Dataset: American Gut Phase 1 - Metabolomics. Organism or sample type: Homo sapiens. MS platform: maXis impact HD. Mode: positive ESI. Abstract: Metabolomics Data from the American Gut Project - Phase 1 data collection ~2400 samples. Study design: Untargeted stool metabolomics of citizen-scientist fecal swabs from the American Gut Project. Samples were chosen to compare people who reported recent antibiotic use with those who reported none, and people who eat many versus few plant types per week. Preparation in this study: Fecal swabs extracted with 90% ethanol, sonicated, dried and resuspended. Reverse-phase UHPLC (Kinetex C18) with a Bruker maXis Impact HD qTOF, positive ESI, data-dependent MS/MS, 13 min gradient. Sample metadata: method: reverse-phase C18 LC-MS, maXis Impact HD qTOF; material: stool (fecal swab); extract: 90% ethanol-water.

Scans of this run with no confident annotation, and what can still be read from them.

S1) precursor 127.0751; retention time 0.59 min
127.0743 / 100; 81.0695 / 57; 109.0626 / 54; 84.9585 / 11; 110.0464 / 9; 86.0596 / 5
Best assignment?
The ion is C7H11O2+. This scan alone may not settle the call.

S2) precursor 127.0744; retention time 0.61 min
127.0748 / 100 C7H11O2+ (precursor); 81.0700 / 42 C6H9+ (CH2O2 lost); 109.0647 / 36 C7H9O+ (H2O lost); 84.9573 / 13; 100.0786 / 3; 80.0594 / 3; 117.9633 / 3; 110.0628 / 3; 99.0812 / 2; 97.9666 / 2; 120.9836 / 2
Annotation?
Ion C7H11O2+, likely [M+H]+ of C7H10O2; structure open. This scan alone may not settle the call.
Candidates for C7H10O2 [M+H]+, with the chance of each: CC1CC(C)C(=O)C1=O 0.28; 1-Cyclohexene-1-carboxylic acid, O=C(O)C1=CCCCC1 0.03; CCC1=C(O)C(=O)CC1 0.03; 3-Methyl-1,2-cyclohexanedione, CC1CCCC(=O)C1=O 0.03; not listed 0.63

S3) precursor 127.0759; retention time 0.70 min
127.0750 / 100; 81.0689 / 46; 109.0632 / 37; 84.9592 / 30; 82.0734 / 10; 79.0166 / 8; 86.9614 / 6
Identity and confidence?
The ion is C7H11O2+. This scan alone may not settle the call.
